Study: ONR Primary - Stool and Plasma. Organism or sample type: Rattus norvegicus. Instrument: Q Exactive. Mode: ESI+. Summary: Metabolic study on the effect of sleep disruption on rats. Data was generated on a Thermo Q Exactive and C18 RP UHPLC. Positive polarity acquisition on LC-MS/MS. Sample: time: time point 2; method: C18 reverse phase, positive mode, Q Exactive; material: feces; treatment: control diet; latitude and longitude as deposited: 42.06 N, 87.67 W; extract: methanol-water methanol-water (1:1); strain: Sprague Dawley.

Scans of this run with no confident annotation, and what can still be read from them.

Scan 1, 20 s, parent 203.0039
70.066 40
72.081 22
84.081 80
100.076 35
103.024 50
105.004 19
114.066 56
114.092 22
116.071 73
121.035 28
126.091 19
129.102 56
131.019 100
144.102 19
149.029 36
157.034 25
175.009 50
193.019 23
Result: Precursor loses CO to 175.009. Formula: undetermined. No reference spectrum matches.

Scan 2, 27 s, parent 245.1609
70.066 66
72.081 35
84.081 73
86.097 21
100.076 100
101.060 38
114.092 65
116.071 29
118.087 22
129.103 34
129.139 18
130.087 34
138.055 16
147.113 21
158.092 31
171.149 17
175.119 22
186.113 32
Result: Low-mass fragments fit 114.092 C6H12NO+, 100.076 C5H10NO+, 84.081 C5H10N+. Possible markers: 84.081 (lysine or pipecolate immonium). Formula: undetermined. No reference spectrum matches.

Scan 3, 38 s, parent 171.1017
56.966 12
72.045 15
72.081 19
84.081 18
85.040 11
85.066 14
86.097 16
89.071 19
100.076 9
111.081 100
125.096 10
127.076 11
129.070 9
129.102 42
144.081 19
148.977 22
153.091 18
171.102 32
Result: Precursor loses H2O to 153.091, C2H4O2 to 111.081. Low-mass fragments fit 129.102 C6H13N2O+, 127.076 C7H11O2+, 111.081 C7H11O+. Formula: undetermined. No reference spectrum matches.

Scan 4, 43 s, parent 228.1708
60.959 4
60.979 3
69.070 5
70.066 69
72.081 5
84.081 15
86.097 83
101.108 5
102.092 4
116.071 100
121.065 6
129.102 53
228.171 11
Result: Fragments: 116.071 C5H10NO2+, 86.097 C5H12N+. Tentative composition C11H22N3O2+. Class: Carboxylic acids and derivatives. (p = 0.66)

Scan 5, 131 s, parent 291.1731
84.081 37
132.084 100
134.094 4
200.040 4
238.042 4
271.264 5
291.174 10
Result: C13H27N2O3S+; most likely C13H26N2O3S as [M+H]+. No structure assigned. This scan alone may not settle the call. (p = 0.86)

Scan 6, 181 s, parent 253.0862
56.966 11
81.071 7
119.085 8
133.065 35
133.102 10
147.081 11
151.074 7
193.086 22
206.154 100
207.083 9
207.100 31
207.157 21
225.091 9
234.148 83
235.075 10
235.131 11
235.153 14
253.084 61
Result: Low-mass fragments fit 133.102 C10H13+, 81.071 C6H9+. Formula: undetermined. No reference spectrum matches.

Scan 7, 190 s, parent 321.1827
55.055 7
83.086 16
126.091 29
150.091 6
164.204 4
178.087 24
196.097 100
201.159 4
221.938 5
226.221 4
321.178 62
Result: Low-mass fragments fit 126.091 C7H12NO+. Formula: undetermined. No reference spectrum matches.

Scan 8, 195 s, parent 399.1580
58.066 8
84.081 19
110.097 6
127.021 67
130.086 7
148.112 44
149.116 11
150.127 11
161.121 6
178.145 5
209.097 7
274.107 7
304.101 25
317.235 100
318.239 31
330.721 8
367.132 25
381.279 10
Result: Precursor loses CH4O to 367.132. Low-mass fragments fit 150.127 C10H16N+, 148.112 C10H14N+, 84.081 C5H10N+. Possible markers: 84.081 (lysine or pipecolate immonium). Formula: undetermined. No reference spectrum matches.

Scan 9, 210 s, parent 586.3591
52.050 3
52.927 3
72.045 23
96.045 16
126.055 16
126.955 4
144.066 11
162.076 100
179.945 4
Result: Low-mass fragments fit 162.076 C6H12NO4+, 126.055 C6H8NO2+, 96.045 C5H6NO+. Ranked ion formulas (unconfirmed): C30H52NO10+, score 0.41. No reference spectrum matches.

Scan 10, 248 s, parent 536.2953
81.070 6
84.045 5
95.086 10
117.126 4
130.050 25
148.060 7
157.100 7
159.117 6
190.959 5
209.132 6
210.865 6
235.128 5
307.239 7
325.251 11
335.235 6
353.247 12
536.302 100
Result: Low-mass fragments fit 159.117 C12H15+, 130.050 C5H8NO3+, 95.086 C7H11+. Formula: undetermined. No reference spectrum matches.

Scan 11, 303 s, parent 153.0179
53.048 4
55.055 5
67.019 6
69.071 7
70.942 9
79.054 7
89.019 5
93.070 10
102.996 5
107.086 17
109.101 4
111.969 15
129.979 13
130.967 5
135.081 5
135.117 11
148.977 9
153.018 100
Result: Precursor loses C3H2O3 to 67.019. Composition C7H5O4+; not identified further. Possibly formed in the source.

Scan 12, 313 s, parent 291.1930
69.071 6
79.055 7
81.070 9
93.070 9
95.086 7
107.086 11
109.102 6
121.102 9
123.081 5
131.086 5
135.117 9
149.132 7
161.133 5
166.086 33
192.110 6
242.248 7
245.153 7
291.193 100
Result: Low-mass fragments fit 135.117 C10H15+, 107.086 C8H11+, 93.070 C7H9+. Formula: undetermined. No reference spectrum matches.

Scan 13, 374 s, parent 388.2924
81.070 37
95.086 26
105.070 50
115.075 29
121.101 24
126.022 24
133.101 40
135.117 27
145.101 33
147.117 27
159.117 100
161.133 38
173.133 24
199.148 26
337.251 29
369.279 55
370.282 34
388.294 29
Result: Precursor loses H2O to 370.282. Tentatively COC(=O)CCC(C)C1CCC2C3C(O)C(O)C4CC(O)CCC4(C)C3CCC12C or a related isomer (C25H42O5, [M+H-2H2O]+). What was isolated is the M+1 isotope of that ion. (p = 0.62)

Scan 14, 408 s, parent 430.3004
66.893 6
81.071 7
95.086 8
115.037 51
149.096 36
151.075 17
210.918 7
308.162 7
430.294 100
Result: Low-mass fragments fit 149.096 C10H13O+, 95.086 C7H11+. Formula: undetermined. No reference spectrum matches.

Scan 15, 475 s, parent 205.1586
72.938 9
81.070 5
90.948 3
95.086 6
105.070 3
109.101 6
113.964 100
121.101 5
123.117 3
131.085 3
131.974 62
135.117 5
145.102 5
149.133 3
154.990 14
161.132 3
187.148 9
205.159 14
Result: Peaks explained: 187.148 C14H19+, 109.101 C8H13+, 95.086 C7H11+. Composition C14H21O+; not identified further. Some main peaks are unassigned, so the spectrum may be mixed.

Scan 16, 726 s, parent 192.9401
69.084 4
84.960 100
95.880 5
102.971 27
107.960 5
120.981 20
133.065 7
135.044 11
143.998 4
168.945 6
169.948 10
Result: Likely inorganic or metal-containing ion. (p = 0.80)
